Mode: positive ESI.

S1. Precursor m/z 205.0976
91.0550:138 C7H7+;103.0553:49 C8H7+;114.0433:61;
120.0807:999 C8H10N+ (loss of C3H3NO2);121.0852:107;131.0472:138 C9H7O+ (loss of C2H6N2O);
132.0802:127 C9H10N+ (loss of C2H3NO2);133.0853:66;148.0752:89 C9H10NO+ (loss of C2H3NO);
160.0756:82 C10H10NO+ (loss of CH3NO);177.1031:141 C10H13N2O+ (loss of CO);178.0623:48;
188.0671:156;205.0979:647 C11H13N2O2+ (precursor)
Tentatively O=C1CNC(=O)C(Cc2ccccc2)N1 or a related isomer (C11H12N2O2, [M+H]+). Class: Carboxylic acids and derivatives. Estimated probability 0.54. tR 84 s.
Candidates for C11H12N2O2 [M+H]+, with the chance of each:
0.54 O=C1CNC(=O)C(Cc2ccccc2)N1
0.46 other

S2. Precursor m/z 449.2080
104.0524:371 C4H10NS+;116.0702:279 C5H10NO2+;129.1022:302 C6H13N2O+;
130.0866:209 C6H12NO2+;136.0754:380 C8H10NO+;185.0923:314 C8H13N2O3+;
203.1026:243 C8H15N2O4+;244.1299:570;247.1122:378;
261.1237:999 C11H21N2O3S+;316.1326:341 C13H22N3O4S+;317.6827:450;
318.1662:726 C13H24N3O6+;318.6676:210
Best ion formula, uncertain: C18H33N4O7S+. A better scan would help confirm this. Estimated probability 0.71. tR 87 s.
Candidates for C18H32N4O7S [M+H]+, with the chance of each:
0.24 CSCCC(NC(=O)C(NC(=O)C(N)C(C)O)C(C)O)C(=O)N1CCCC1C(=O)O
0.76 other

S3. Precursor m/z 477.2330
129.1024:60 C6H13N2O+;144.0809:981 C10H10N+;145.0844:106;
150.0545:126 C8H8NO2+;151.0617:181 C6H7N4O+;157.0987:112;
168.0646:134 C8H10NO3+;214.0536:227 C9H12NO3S+;217.0976:431 C12H13N2O2+;
218.0998:65;229.1551:999 C11H21N2O3+;230.1581:116;
249.0916:330;477.2400:93 C20H37N4O7S+ (precursor)
Best ion formula, uncertain: C20H37N4O7S+. A better scan would help confirm this. Estimated probability 0.68. tR 89 s.

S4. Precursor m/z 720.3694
110.0716:115 C5H8N3+;129.1018:216 C6H13N2O+;156.0775:54 C6H10N3O2+;
207.1492:55 C12H19N2O+;226.1195:57;235.1200:58;
331.1626:53;355.1611:57;428.2129:76;
450.2364:53;468.2444:51;577.3102:63;
605.3090:75;720.3693:999 C32H50N9O10+ (precursor)
Likely formula C32H49N9O10 ([M+H]+, ion C32H50N9O10+). A better scan would help confirm this. Estimated probability 0.83. tR 91 s.

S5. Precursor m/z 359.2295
84.0442:149 C4H6NO+;84.0806:211 C5H10N+;86.0962:223 C5H12N+;
110.0709:552 C5H8N3+;116.0701:999 C5H10NO2+;129.1014:401 C6H13N2O+;
156.0762:80 C6H10N3O2+;171.1130:125 C8H15N2O2+;189.1239:170 C8H17N2O3+;
251.1510:98;270.1817:118 C13H24N3O3+ (loss of C3H7NO2);289.1591:335;
303.1548:84;305.1706:83
Best ion formula, uncertain: C16H31N4O5+. This spectrum alone may not be enough to confirm it. Estimated probability 0.53. tR 93 s.

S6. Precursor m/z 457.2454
107.0484:33;116.0701:36;136.0756:95 C8H10NO+;
154.0733:39;155.0808:45 C7H11N2O2+;197.1288:464 C10H17N2O2+;
198.1311:53;261.1241:999;262.1262:144;
360.6882:346;361.1888:138
Tentatively Mabetailiamide, CC(C)C1NC(=O)C2CCCN2C(=O)C(Cc2ccc(O)cc2)NC(=O)C2CCCN2C1=O or a related isomer (C24H32N4O5, [M+H]+). Estimated probability 0.55. tR 95 s.
Candidates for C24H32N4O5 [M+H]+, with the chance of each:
0.55 Mabetailiamide, CC(C)C1NC(=O)C2CCCN2C(=O)C(Cc2ccc(O)cc2)NC(=O)C2CCCN2C1=O
0.45 other

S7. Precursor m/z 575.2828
120.0810:497 C8H10N+;129.1021:130 C6H13N2O+;216.0975:131 C8H14N3O4+;
217.1333:292 C13H17N2O+;226.1186:203 C10H16N3O3+;245.1292:508 C14H17N2O2+;
261.1234:220 C14H17N2O3+;276.1371:184 C19H18NO+;302.1512:237;
318.1657:886 C13H24N3O6+;318.6656:414;331.1618:485;
428.2147:495;575.2834:999 C27H39N6O8+ (precursor)
Likely formula C27H38N6O8 ([M+H]+, ion C27H39N6O8+). Estimated probability 0.82. tR 96 s.
Candidates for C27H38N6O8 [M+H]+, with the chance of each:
0.48 NC(=O)CCC(NC(=O)C1CCCN1C(=O)C1CCCN1C(=O)C(N)Cc1ccccc1)C(=O)NC(CO)C(=O)O
0.52 other

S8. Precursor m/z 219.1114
84.9595:116;95.0613:89 C5H7N2+;111.0912:106 C6H11N2+;
121.0733:144;122.0768:86;135.0953:75;
139.0979:75;144.9554:103;156.0768:161;
163.1225:999 C10H15N2+ (loss of C2O2);175.0852:99 C10H11N2O+ (loss of C2H4O);185.0343:113;
190.1364:123;219.1096:103
Likely formula C12H14N2O2 ([M+H]+, ion C12H15N2O2+). A better scan would help confirm this. Estimated probability 0.71. tR 97 s.

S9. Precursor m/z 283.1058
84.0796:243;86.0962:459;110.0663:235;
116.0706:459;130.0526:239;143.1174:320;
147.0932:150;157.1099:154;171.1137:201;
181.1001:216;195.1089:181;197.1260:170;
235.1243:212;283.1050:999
The ion is C14H16N2NaO3+. This ion alone may not settle the call. tR 97 s.

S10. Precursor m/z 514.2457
86.0957:20 C5H12N+;110.0724:24;115.0854:28 C5H11N2O+;
120.0811:32 C8H10N+;129.1020:21 C6H13N2O+;136.0755:30 C8H10NO+;
158.0899:30;167.0815:185 C8H11N2O2+;175.1209:27 C11H15N2+;
212.1382:22 C10H18N3O2+;228.1136:25;255.1466:109;
317.1029:25;514.2457:999 C21H36N7O6S+ (precursor)
Likely formula C21H35N7O6S ([M+H]+, ion C21H36N7O6S+). A better scan would help confirm this. Estimated probability 0.77. tR 99 s.

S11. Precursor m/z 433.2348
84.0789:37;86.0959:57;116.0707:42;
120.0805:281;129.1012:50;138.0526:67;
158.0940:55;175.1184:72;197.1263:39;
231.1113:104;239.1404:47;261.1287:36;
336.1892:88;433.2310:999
Small ions: 116.0707 C5H10NO2+, 86.0959 C5H12N+. tR 100 s.

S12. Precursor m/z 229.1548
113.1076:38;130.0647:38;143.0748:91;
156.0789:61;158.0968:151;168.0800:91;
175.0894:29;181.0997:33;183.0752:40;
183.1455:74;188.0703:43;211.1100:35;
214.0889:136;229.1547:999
Best ion formula, uncertain: C11H21N2O3+. A better scan would help confirm this. tR 101 s.

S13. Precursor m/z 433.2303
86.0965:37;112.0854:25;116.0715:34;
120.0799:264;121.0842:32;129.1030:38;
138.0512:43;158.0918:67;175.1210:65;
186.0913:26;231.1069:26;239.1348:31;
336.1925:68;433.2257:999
Small ions: 116.0715 C5H10NO2+, 86.0965 C5H12N+. tR 101 s.

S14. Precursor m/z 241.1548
84.0436:109 C4H6NO+;86.0958:591 C5H12N+;105.0687:133 C8H9+;
110.0708:396;130.0829:121;138.0656:96;
144.0979:84;156.0777:92;198.1302:113;
223.1529:113;225.1246:127 C11H17N2O3+ (loss of CH4);234.1229:179;
235.1371:88;241.1554:999 C12H21N2O3+ (precursor)
The ion is C12H21N2O3+. A better scan would help confirm this. Estimated probability 0.93. tR 101 s.

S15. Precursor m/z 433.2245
86.0967:69 C5H12N+;110.0716:40 C5H8N3+;116.0718:46 C5H10NO2+;
120.0803:301 C8H10N+;129.1021:32 C6H13N2O+;136.0758:39 C8H10NO+;
158.0918:61 C6H12N3O2+;175.1150:46;186.0940:51;
195.1118:63 C10H15N2O2+;231.1124:70 C13H15N2O2+;239.1373:44 C12H19N2O3+;
416.1974:30;433.2218:999 C20H29N6O5+ (precursor)
Best ion formula, uncertain: C20H29N6O5+. A better scan would help confirm this. Estimated probability 0.69. tR 103 s.
Candidates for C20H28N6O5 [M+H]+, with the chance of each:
0.24 PyroGlu-Phe-Arg, NC(N)=NCCCC(NC(=O)C(Cc1ccccc1)NC(=O)C1CCC(=O)N1)C(=O)O
0.76 other

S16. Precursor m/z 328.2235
86.0965:432 C5H12N+;110.0701:31;116.0703:919 C5H10NO2+;
117.0735:43;185.1651:999 C10H21N2O+;186.1678:98;
213.1600:494 C11H21N2O2+;214.1642:34;229.1551:72 C11H21N2O3+ (loss of C5H9NO)
Tentatively Ile-Val-Pro, CCC(C)C(N)C(=O)NC(C(=O)N1CCCC1C(=O)O)C(C)C or a related isomer (C16H29N3O4, [M+H]+). Estimated probability 0.52. tR 104 s.
Candidates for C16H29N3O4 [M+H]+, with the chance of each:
0.29 Val-Leu-Pro, CC(C)CC(NC(=O)C(N)C(C)C)C(=O)N1CCCC1C(=O)O
0.14 Val-Ile-Pro, CCC(C)C(NC(=O)C(N)C(C)C)C(=O)N1CCCC1C(=O)O
0.06 Ile-Val-Pro, CCC(C)C(N)C(=O)NC(C(=O)N1CCCC1C(=O)O)C(C)C
0.05 Leu-Val-Pro, CC(C)CC(N)C(=O)NC(C(=O)N1CCCC1C(=O)O)C(C)C
0.46 other

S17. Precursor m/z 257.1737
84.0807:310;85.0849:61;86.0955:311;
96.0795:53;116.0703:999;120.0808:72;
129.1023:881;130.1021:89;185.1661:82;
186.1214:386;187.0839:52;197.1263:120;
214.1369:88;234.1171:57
Small ions: 120.0808 C8H10N+, 86.0955 C5H12N+, 84.0807 C5H10N+. tR 105 s.

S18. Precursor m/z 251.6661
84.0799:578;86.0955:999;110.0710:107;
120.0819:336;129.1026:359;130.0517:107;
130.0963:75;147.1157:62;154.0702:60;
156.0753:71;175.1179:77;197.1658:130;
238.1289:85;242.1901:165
Unassigned. tR 106 s.

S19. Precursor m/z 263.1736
84.0806:104 C5H10N+;86.0963:999 C5H12N+;98.0590:93 C5H8NO+;
116.0700:748 C5H10NO2+;120.0803:749 C8H10N+;129.1044:95;
136.0747:93 C8H10NO+;147.1121:143 C6H15N2O2+;157.1336:884 C8H17N2O+;
171.1115:198 C8H15N2O2+ (loss of C7H8);185.1292:82 C9H17N2O2+ (loss of C6H6);244.1645:791;
245.1690:124;261.1197:77
Best ion formula, uncertain: C15H23N2O2+. A better scan would help confirm this. Estimated probability 0.59. tR 107 s.

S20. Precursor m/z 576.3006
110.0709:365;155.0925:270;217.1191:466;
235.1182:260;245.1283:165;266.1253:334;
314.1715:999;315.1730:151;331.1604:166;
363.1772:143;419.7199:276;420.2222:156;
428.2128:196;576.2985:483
No annotation. tR 108 s.

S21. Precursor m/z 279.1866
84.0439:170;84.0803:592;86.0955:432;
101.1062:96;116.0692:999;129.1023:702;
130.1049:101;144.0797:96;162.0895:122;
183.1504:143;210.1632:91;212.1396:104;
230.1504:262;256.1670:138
Small ions: 101.1062 C5H13N2+, 86.0955 C5H12N+, 84.0803 C5H10N+. tR 108 s.

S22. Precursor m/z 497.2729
86.0961:39;127.0865:135 C6H11N2O+;155.0810:151 C7H11N2O2+;
230.1137:999 C9H16N3O4+;231.1167:98;240.1703:40;
268.1660:40 C13H22N3O3+;497.2712:96 C22H37N6O7+ (precursor)
Tentatively CCC(C)C(NC(=O)C1CCCN1C(=O)CN)C(=O)N1CCCC1C(=O)NC(CC(N)=O)C(=O)O or a related isomer (C22H36N6O7, [M+H]+). Estimated probability 0.52. tR 111 s.
Candidates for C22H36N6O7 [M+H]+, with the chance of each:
0.30 CCC(C)C(NC(=O)C1CCCN1C(=O)CN)C(=O)N1CCCC1C(=O)NC(CC(N)=O)C(=O)O
0.10 CC(C)CC(NC(=O)C1CCCN1C(=O)CN)C(=O)N1CCCC1C(=O)NC(CC(N)=O)C(=O)O (in silico)
0.60 other

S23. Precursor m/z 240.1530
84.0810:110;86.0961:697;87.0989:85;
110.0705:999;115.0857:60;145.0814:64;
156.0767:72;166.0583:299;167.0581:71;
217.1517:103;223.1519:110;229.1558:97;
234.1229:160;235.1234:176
Small ions: 86.0961 C5H12N+, 84.0810 C5H10N+. tR 111 s.

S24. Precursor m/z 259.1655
84.0804:616 C5H10N+;85.0658:79 C5H9O+;86.0959:67 C5H12N+;
101.1055:67 C5H13N2+;107.0455:64 C2H7N2O3+;110.0679:64;
120.0797:68 C8H10N+;129.1023:319 C6H13N2O+;130.0860:131 C6H12NO2+;
136.0753:306 C8H10NO+;147.1113:160 C6H15N2O2+;170.0562:88;
241.1550:63 C12H21N2O3+ (loss of H2O);259.1664:999 C12H23N2O4+ (precursor)
Likely formula C12H22N2O4 ([M+H]+, ion C12H23N2O4+). Estimated probability 0.89. tR 114 s.
Candidates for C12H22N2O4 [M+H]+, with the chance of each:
0.12 CC(=O)CCCC(=O)NC(CCCCN)C(=O)O (in silico)
0.88 other

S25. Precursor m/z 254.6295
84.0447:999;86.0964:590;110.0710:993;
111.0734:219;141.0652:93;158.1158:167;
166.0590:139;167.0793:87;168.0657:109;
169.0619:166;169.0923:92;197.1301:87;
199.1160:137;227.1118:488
Unknown. tR 114 s.

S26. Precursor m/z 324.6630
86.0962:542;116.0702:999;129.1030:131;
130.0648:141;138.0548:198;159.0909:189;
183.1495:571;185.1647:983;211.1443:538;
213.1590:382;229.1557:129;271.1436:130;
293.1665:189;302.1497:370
Small ions: 116.0702 C5H10NO2+, 86.0962 C5H12N+. tR 115 s.

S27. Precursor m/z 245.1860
84.0451:116 C4H6NO+;84.0822:70 C5H10N+;86.0957:999 C5H12N+;
87.0989:54;91.0554:48 C7H7+;101.0724:34;
120.0816:99 C8H10N+;129.0988:33;130.0499:78 C5H8NO3+;
132.0994:68;199.1828:61;245.1858:171 C12H25N2O3+ (precursor)
Likely H-Ile-Leu-OH, CCC(C)C(N)C(=O)NC(CC(C)C)C(=O)O or a close isomer (C12H24N2O3, [M+H]+). Estimated probability 0.75. tR 115 s.
Candidates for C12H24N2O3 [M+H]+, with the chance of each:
0.30 Leucylleucine, CC(C)CC(N)C(=O)NC(CC(C)C)C(=O)O
0.08 H-Leu-Ile-OH, CCC(C)C(NC(=O)C(N)CC(C)C)C(=O)O
0.06 H-Ile-Leu-OH, CCC(C)C(N)C(=O)NC(CC(C)C)C(=O)O
0.04 Isoleucylisoleucine, CCC(C)C(N)C(=O)NC(C(=O)O)C(C)CC
0.52 other

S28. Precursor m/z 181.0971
84.0423:55;96.0649:32;109.0219:28;
120.0765:36;120.9351:27;123.0867:27;
125.0471:41;125.0716:587 C6H9N2O+ (loss of C3H4O);133.0796:41;
153.1031:201 C8H13N2O+ (loss of CO);153.1446:41;159.9691:35;
164.0710:97 C9H10NO2+ (loss of NH3);181.0962:999 C9H13N2O2+ (precursor)
The ion is C9H13N2O2+. A better scan would help confirm this. Estimated probability 0.90. tR 118 s.

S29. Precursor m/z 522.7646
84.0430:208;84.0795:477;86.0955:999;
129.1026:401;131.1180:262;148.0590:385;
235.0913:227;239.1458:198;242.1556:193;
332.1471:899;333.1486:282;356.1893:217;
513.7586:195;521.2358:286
Small ions: 86.0955 C5H12N+, 84.0795 C5H10N+. tR 118 s.

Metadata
Species named by the depositors: Escherichia coli
Acquired on: maXis 4G
Material: culture supernatant
Extract: solid-phase extraction, methanol eluate
Medium: tryptic soy broth
Title: AMG Bloom Attack
Keywords: bacteria, cultures, bloom
